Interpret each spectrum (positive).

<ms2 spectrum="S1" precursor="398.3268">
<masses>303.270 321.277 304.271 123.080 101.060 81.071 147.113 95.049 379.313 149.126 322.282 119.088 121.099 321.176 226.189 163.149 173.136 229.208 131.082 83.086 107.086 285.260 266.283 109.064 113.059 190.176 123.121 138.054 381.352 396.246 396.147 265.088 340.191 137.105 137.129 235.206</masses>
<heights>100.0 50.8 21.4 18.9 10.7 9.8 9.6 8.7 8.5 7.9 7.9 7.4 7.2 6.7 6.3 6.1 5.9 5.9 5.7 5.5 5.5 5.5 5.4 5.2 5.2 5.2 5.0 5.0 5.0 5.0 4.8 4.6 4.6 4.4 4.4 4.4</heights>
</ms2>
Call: Composition C23H44NO4+; not identified further. This scan alone may not settle the call. It comes off at 7.4 min.

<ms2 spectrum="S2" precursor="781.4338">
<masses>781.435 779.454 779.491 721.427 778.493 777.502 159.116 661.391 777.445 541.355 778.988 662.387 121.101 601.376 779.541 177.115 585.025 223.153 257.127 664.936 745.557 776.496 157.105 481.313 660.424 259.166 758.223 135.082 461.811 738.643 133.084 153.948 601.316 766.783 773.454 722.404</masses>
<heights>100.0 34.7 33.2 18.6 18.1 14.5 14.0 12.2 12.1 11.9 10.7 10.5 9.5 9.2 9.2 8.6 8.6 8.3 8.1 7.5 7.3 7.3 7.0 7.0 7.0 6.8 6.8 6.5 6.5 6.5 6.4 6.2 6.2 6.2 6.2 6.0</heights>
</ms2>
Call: Best ion formula, uncertain: C39H66NaO14+. This scan alone may not settle the call. It comes off at 7.0 min.

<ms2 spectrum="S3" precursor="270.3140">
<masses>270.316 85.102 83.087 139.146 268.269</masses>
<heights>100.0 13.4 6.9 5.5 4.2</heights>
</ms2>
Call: Best ion formula, uncertain: C18H40N+. It comes off at 7.1 min.

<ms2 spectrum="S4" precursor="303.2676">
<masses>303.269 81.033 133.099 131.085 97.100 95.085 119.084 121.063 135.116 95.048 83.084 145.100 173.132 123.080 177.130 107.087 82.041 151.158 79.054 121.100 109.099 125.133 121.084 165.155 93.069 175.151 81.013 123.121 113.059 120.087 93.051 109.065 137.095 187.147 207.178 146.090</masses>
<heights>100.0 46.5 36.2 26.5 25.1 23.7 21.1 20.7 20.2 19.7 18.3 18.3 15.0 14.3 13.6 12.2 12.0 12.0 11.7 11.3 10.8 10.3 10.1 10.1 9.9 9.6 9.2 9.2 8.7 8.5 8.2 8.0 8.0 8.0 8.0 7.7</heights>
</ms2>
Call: Composition C21H35O+; not identified further. This scan alone may not settle the call. It comes off at 7.3 min.

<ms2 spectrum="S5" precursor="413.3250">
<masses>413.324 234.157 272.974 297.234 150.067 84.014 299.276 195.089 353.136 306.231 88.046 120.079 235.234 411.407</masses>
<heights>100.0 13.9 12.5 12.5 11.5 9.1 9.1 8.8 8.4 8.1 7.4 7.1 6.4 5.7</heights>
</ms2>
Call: Best ion formula, uncertain: C24H45O5+. This scan alone may not settle the call. It comes off at 7.3 min.

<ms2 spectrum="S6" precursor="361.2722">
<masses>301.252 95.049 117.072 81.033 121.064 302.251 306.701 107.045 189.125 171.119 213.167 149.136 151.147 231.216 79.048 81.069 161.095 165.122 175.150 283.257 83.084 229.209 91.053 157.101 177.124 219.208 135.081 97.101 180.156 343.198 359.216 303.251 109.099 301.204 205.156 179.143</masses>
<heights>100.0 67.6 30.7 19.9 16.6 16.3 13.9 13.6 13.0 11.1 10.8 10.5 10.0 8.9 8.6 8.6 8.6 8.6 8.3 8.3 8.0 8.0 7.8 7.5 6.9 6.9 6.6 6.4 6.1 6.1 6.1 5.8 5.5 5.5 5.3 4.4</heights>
<label>"C21H33O+ (H5NaO2 lost)" "C6H7O+" "" "C5H5O+" "" "" "" "" "C11H18NaO+" "" "" "" "" "" "" "" "" "" "" "" "" "" "" "C12H13+" "C10H18NaO+" "" "C9H11O+" "C7H13+" "" "" "" "" "" "" "C12H22NaO+" "C12H19O+"</label>
</ms2>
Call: Best ion formula, uncertain: C21H38NaO3+. Another ion of the same compound would help confirm this. (p = 0.56). It comes off at 7.1 min.

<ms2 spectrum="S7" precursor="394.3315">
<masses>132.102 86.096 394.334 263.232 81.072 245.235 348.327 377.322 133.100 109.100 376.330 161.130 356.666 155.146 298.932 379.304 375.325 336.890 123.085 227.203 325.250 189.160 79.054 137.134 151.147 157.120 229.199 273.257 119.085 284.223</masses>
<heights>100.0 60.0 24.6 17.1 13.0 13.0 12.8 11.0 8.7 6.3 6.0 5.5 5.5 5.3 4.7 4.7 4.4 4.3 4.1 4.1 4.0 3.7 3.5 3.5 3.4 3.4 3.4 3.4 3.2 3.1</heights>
<label>"C6H14NO2+" "C5H12N+" "C24H44NO3+ (precursor)" "" "" "" "C23H42NO+ (CH2O2 lost)" "" "" "C8H13+" "" "" "" "" "" "" "" "" "" "" "" "" "" "" "" "" "" "" "" ""</label>
</ms2>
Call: Likely formula C24H43NO3 ([M+H]+, ion C24H44NO3+). Likely class: Carboxylic acids and derivatives. This scan alone may not settle the call. (p = 0.82). It comes off at 7.3 min.

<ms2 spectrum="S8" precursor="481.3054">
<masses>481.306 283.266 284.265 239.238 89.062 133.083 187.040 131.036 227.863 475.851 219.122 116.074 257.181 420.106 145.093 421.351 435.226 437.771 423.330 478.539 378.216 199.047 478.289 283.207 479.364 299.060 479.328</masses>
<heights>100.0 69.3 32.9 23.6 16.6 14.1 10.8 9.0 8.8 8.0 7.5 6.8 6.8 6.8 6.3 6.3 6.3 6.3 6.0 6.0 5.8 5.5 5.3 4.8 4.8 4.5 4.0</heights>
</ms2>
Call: Best ion formula, uncertain: C27H42N2NaO4+. Another ion of the same compound would help confirm this. It comes off at 7.4 min.

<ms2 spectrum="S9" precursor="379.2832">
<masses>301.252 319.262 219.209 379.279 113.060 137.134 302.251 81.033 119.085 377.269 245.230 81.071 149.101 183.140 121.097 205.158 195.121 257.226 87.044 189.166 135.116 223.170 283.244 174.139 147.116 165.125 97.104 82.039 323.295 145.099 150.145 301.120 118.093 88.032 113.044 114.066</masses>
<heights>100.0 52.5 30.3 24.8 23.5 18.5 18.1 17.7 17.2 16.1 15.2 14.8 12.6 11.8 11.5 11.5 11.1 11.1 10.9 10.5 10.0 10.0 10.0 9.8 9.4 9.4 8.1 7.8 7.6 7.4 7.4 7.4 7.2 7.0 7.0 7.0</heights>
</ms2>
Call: Likely formula C23H38O4 ([M+H]+, ion C23H39O4+). It comes off at 7.2 min.

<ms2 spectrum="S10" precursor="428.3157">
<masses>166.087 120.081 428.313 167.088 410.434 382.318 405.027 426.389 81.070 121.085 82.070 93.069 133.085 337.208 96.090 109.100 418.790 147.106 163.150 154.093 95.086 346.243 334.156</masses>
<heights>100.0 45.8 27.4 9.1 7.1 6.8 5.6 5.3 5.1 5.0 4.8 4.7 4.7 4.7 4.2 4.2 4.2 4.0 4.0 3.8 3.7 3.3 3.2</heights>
<label>"C9H12NO2+" "C8H10N+" "C27H42NO3+ (precursor)" "" "" "" "" "" "C6H9+" "" "" "C7H9+" "" "" "" "C8H13+" "" "" "" "" "" "" ""</label>
</ms2>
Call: Likely formula C27H41NO3 ([M+H]+, ion C27H42NO3+). Likely class: Carboxylic acids and derivatives. This scan alone may not settle the call. (p = 0.76). It comes off at 7.3 min.

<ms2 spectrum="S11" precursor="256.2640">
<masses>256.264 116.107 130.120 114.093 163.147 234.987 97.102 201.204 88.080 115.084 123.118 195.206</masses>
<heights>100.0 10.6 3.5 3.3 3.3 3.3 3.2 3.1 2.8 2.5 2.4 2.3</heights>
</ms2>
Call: Composition C16H34NO+; not identified further. This scan alone may not settle the call. It comes off at 7.0 min.

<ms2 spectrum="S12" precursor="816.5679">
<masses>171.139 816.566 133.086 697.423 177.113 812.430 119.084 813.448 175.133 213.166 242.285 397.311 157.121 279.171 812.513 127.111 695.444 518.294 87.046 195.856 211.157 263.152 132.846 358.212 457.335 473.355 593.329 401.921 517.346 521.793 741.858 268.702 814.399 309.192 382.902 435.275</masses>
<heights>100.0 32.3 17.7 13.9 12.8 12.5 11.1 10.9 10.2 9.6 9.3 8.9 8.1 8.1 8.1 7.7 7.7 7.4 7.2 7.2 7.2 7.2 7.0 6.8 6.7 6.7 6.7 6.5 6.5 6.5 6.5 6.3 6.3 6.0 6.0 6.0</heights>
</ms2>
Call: Composition C40H82NO15+; not identified further. This scan alone may not settle the call. It comes off at 7.0 min.

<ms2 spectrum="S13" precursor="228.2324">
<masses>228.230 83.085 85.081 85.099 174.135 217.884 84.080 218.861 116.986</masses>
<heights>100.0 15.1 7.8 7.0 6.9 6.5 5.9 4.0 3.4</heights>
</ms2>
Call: By mass alone: 84.080 C5H10N+, 83.085 C6H11+. Commonly read as 84.080 (lysine or pipecolate immonium), though other structures fit. It comes off at 7.2 min.

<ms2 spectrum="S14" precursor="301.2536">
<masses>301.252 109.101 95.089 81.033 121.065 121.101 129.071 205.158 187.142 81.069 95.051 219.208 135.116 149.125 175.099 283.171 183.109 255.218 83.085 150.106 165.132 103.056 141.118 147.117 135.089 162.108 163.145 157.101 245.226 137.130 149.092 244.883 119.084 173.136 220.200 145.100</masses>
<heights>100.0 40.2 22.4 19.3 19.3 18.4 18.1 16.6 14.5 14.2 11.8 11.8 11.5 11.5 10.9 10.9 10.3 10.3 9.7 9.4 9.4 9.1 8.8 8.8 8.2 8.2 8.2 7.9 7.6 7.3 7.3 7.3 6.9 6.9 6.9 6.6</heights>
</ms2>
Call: Composition C21H33O+; not identified further. This scan alone may not settle the call. It comes off at 7.1 min.

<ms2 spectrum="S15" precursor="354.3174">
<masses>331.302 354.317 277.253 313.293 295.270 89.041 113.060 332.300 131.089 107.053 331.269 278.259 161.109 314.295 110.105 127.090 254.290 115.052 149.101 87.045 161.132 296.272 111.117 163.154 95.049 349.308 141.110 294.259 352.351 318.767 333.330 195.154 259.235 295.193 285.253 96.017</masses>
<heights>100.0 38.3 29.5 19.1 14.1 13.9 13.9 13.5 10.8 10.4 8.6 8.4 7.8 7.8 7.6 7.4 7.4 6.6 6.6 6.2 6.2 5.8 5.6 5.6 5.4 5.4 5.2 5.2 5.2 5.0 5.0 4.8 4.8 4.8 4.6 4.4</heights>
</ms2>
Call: By mass alone: 113.060 C6H9O2+, 95.049 C6H7O+. It comes off at 7.4 min.

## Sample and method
Species: Homo sapiens
MS platform: maXis
Preparation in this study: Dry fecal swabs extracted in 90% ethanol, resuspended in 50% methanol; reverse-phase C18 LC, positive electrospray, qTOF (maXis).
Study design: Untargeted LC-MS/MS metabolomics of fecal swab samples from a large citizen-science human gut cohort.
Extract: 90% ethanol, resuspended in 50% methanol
Clinical group: unhealthy (not otherwise specified)
Material: feces
Dataset: AmericanGut3K dataset
